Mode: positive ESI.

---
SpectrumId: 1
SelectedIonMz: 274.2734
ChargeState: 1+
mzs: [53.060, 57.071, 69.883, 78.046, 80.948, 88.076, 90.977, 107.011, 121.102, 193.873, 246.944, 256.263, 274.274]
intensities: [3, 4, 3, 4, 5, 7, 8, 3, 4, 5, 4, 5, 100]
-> Best ion formula, uncertain: C16H36NO2+. Observed at 275 s.

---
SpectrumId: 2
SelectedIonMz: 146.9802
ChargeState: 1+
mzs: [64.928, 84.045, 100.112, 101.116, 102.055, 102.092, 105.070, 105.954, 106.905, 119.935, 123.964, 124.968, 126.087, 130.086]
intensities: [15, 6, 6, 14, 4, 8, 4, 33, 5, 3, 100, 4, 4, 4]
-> Reads as inorganic or metal-containing ion. Observed at 276 s.

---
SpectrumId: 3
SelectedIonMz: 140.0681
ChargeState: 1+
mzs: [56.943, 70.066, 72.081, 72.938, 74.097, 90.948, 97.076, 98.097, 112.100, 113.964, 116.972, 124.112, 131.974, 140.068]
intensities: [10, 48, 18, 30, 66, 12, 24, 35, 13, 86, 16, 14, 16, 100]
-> Unassigned. Observed at 277 s.

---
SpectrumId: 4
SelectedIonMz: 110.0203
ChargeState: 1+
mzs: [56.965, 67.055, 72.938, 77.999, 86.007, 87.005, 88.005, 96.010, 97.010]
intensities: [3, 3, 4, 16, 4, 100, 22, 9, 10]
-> Reads as magnesium adduct ion (MgC2H4N3O+). Observed at 278 s.

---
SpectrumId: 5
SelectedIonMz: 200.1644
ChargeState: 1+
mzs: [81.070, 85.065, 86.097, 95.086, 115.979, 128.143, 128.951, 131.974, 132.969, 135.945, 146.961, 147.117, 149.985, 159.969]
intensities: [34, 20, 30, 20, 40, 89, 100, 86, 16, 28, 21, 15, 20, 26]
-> Best ion formula, uncertain: C11H22NO2+. Much of the strong signal is not assigned to this ion. Observed at 279 s.

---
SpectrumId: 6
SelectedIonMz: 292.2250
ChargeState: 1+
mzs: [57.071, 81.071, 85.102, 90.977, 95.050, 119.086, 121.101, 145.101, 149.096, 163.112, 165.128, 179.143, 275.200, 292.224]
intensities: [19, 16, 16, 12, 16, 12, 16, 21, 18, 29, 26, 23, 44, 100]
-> Losses from the precursor: NH3 to 275.200. Observed at 280 s.

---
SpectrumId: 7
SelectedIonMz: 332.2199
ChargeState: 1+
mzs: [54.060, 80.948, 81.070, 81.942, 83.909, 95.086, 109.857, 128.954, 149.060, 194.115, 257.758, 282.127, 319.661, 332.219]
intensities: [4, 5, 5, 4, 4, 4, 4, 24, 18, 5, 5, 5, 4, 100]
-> Best ion formula, uncertain: C18H31NNaO3+. This scan alone may not settle the call. Observed at 281 s.

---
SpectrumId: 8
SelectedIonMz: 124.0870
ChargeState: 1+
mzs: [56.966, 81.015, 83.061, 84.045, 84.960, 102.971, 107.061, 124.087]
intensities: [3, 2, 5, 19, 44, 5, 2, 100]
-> Ion formula C6H10N3+; adduct and structure open. This scan alone may not settle the call. Observed at 282 s.

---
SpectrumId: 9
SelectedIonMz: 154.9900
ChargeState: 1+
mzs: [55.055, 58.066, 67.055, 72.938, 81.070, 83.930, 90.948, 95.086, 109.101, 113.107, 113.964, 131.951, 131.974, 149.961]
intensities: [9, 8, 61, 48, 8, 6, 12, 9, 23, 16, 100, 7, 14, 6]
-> Reads as iron adduct ion (FeC4H7N2O+). Observed at 282 s.

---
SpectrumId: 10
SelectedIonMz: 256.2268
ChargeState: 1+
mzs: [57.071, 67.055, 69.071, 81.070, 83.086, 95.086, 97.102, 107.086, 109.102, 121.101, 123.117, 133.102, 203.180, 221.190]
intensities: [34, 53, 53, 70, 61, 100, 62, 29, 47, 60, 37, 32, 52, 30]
label: ["C4H9+ (C11H21NO2 lost)", "C5H7+ (C10H23NO2 lost)", "C5H9+ (C10H21NO2 lost)", "C6H9+ (C9H21NO2 lost)", "C6H11+ (C9H19NO2 lost)", "C7H11+ (C8H19NO2 lost)", "C7H13+ (C8H17NO2 lost)", "C8H11+ (C7H19NO2 lost)", "C8H13+ (C7H17NO2 lost)", "C9H13+ (C6H17NO2 lost)", "C9H15+ (C6H15NO2 lost)", "C10H13+ (C5H17NO2 lost)", "C15H23+ (2 H2O + NH3 lost)", "C15H25O+ (H2O + NH3 lost)"]
-> Ion C15H30NO2+, likely [M+NH4]+ of C15H26O2; structure open. Observed at 283 s.

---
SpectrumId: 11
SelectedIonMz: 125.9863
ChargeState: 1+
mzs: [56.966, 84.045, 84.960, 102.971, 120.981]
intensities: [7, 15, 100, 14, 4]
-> Reads as calcium adduct ion (CaC3H4NO2+). Observed at 284 s.

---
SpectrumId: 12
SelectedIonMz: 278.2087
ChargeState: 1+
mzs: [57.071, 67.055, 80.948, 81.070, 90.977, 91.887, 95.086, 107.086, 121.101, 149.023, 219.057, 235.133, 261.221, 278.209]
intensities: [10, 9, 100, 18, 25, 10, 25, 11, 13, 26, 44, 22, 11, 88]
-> Ion formula C15H29NNaO2+; adduct and structure open. Another ion of the same compound would help confirm this. Much of the strong signal is not assigned to this ion. Observed at 285 s.

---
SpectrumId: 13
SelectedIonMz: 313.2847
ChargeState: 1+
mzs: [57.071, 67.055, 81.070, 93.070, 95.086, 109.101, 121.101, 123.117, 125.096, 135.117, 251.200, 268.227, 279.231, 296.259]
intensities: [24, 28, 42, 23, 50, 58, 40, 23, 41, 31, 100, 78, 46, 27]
label: ["C4H9+", "C5H7+", "C6H9+", "C7H9+", "C7H11+", "C8H13+", "C9H13+ (C9H24N2O2 lost)", "C9H15+ (C9H22N2O2 lost)", "C8H13O+ (C10H24N2O lost)", "C10H15+ (C8H22N2O2 lost)", null, "C16H30NO2+ (C2H7N lost)", null, "C18H34NO2+ (NH3 lost)"]
-> Best ion formula, uncertain: C18H37N2O2+. Another ion of the same compound would help confirm this. Observed at 287 s.

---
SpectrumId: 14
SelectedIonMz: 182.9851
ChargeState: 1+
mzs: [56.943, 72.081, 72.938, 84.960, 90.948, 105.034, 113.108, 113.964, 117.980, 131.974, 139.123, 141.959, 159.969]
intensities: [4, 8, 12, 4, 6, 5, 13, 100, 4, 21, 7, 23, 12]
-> Reads as inorganic or metal-containing ion. Observed at 289 s.

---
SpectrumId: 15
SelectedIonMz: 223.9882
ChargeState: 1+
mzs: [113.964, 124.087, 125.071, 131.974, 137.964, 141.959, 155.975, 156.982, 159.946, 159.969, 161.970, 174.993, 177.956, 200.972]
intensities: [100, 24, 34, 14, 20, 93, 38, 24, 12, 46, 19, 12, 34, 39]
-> Reads as inorganic or metal-containing ion. Observed at 290 s.

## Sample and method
Mass spectrometer: Q Exactive
Study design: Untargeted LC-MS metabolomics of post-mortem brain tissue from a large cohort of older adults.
This injection: run type: blank
Dataset: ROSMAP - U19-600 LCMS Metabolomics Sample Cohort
